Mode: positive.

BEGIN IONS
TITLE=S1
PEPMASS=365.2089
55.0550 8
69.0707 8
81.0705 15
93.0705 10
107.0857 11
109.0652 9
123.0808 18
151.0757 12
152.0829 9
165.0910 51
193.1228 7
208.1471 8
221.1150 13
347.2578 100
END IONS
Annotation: Low-mass fragments fit 123.0808 C8H11O+, 109.0652 C7H9O+, 107.0857 C8H11+, 93.0705 C7H9+, 81.0705 C6H9+, 69.0707 C5H9+, 55.0550 C4H7+. Collision energy 27.5.

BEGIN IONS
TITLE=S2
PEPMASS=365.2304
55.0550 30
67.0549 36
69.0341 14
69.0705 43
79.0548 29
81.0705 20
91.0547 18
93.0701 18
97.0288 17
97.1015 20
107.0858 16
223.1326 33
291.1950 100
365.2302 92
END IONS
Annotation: Low-mass fragments fit 107.0858 C8H11+, 97.1015 C7H13+, 97.0288 C5H5O2+, 93.0701 C7H9+, 91.0547 C7H7+, 81.0705 C6H9+, 79.0548 C6H7+, 69.0705 C5H9+, 69.0341 C4H5O+, 67.0549 C5H7+, 55.0550 C4H7+. Commonly read as 91.0547 (benzyl or tropylium), though other structures fit. Candidate ion formulas, none certain: C21H33O5+ 0.21. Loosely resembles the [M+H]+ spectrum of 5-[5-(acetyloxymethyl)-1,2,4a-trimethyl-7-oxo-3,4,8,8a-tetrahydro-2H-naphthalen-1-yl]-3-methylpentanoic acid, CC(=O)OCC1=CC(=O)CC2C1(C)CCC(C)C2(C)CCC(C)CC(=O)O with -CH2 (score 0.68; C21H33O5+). Collision energy 27.5.

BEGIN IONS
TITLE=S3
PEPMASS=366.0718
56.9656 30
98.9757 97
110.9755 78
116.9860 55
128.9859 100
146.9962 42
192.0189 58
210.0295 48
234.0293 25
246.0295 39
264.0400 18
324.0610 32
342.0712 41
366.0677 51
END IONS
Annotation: Mass differences fit C2H2O to 324.0610, C5H8O4 to 234.0293. Collision energy 27.5.

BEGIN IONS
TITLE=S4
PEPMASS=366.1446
131.0602 2
145.0759 2
152.0705 11 C8H10NO2+
172.0388 2
187.0500 52 C10H7N2O2+
187.0852 4
188.0699 10 C11H10NO2+
197.0705 3
198.0548 3
215.0813 100 C12H11N2O2+
216.0848 4
217.0969 7 C12H13N2O2+
240.0648 4
366.1447 4 C20H20N3O4+ (precursor)
END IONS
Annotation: Ion C20H20N3O4+, likely [M+H]+ of C20H19N3O4; structure open. Confidence 0.83. Collision energy 27.5.

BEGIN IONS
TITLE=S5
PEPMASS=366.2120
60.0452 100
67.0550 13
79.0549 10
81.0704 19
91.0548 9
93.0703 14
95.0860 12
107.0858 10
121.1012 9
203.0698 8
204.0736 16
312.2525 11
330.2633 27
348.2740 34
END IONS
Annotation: Low-mass fragments fit 121.1012 C9H13+, 107.0858 C8H11+, 95.0860 C7H11+, 93.0703 C7H9+, 91.0548 C7H7+, 81.0704 C6H9+, 79.0549 C6H7+, 67.0550 C5H7+, 60.0452 C2H6NO+. Collision energy 27.5.

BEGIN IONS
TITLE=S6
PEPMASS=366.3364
55.0550 29 C4H7+
67.0549 80 C5H7+
69.0706 37 C5H9+
79.0548 19 C6H7+
81.0704 73 C6H9+
83.0861 14 C6H11+
91.0547 7 C7H7+
93.0703 13 C7H9+
95.0859 54 C7H11+
107.0858 9 C8H11+
109.1014 16 C8H13+
307.2625 99 C20H35O2+ (loss of C3H9N)
349.2727 12
366.3360 100 C23H44NO2+ (precursor)
END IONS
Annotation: A weak lead: FA 18:2 ester of choline, C23H44NO2, [M]+. Confidence 0.64. Collision energy 27.5.

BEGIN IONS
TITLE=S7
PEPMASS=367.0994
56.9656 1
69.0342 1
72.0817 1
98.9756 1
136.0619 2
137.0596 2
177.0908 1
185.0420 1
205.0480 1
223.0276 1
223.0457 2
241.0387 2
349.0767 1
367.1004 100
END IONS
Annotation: Mass differences fit C6H10O5 to 205.0480. Low-mass fragments fit 136.0619 C5H6N5+, 69.0342 C4H5O+. Commonly read as 136.0619 (protonated adenine), though other structures fit. Collision energy 27.5.

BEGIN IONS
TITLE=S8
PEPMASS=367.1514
79.0551 1 C6H7+
95.0498 1 C6H7O+
227.0312 1 C11H8NaO4+
228.0393 1 C11H9NaO4+•
240.1516 1 C17H20O+•
275.1995 1
303.8931 1
363.0307 1
367.1512 100 C20H24NaO5+ (precursor)
END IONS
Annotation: Tentative composition C20H24NaO5+. Confidence 0.86. Collision energy 27.5.
Structure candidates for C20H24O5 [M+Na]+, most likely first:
  C=C(C)C(O)Cc1c(OC)cc(OCC=C(C)C)c2ccc(=O)oc12, p=27%
  COc1cc(OCC=C(C)C)c2ccc(=O)oc2c1CC1OC1(C)C, p=6%
  something else, p=67%

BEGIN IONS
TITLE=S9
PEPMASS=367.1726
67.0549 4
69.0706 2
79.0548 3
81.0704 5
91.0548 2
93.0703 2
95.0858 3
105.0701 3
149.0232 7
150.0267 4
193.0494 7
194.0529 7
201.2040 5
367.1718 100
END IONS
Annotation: Low-mass fragments fit 105.0701 C8H9+, 95.0858 C7H11+, 93.0703 C7H9+, 91.0548 C7H7+, 81.0704 C6H9+, 79.0548 C6H7+, 69.0706 C5H9+, 67.0549 C5H7+. Commonly read as 91.0548 (benzyl or tropylium), though other structures fit. Collision energy 27.5.

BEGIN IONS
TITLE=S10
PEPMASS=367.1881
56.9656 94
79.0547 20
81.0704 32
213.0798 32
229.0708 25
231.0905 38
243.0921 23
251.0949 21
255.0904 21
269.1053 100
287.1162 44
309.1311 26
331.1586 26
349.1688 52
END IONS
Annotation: Likely metal adduct ion. Confidence 0.54. Collision energy 27.5.

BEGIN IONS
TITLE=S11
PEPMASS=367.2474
55.0550 58 C4H7+
67.0549 62 C5H7+
79.0548 100 C6H7+
81.0704 49 C6H9+
91.0546 32 C7H7+
93.0703 50 C7H9+
105.0701 50 C8H9+
107.0493 35 C7H7O+
107.0857 68 C8H11+
119.0854 44 C9H11+
125.0960 31 C8H13O+
149.0958 84 C10H13O+
275.1996 79 C18H27O2+ (loss of C3H8O3)
349.2356 45
END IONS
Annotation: A weak lead: MG 18:4;O, C21H34O5, [M+H]+. Confidence 0.69. Collision energy 27.5.

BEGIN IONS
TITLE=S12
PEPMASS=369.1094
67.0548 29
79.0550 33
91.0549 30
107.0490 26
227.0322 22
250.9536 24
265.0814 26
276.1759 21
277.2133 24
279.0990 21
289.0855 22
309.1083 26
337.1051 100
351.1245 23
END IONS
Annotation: Low-mass fragments fit 91.0549 C7H7+, 79.0550 C6H7+, 67.0548 C5H7+. Commonly read as 91.0549 (benzyl or tropylium), though other structures fit. Collision energy 27.5.

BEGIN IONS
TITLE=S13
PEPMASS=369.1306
214.0246 6
271.0579 2
293.0779 4 C16H14NaO4+ (loss of C3H8O2)
297.0731 3
336.0966 2
337.1041 100 C18H18NaO5+ (loss of CH4O)
338.1075 6
351.1212 7 C19H20NaO5+ (loss of H2O)
352.1271 7
369.1321 10 C19H22NaO6+ (precursor)
END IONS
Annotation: Tentative composition C19H22NaO6+. Confidence 0.79. Collision energy 27.5.

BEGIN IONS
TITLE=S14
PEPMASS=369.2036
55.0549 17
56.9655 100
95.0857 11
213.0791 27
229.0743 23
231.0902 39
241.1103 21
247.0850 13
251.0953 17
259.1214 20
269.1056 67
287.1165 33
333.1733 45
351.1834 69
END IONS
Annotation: Likely metal adduct ion. Confidence 0.53. Collision energy 27.5.

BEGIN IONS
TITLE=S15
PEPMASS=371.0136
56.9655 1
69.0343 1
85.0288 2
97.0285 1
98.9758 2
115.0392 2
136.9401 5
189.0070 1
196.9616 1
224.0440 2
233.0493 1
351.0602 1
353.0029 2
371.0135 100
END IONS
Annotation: Mass differences fit H2O to 353.0029. Low-mass fragments fit 115.0392 C5H7O3+, 97.0285 C5H5O2+, 85.0288 C4H5O2+, 69.0343 C4H5O+. Collision energy 27.5.

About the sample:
Organism listed for the study: Clematis chinensis
Instrument: Q Exactive
Dataset: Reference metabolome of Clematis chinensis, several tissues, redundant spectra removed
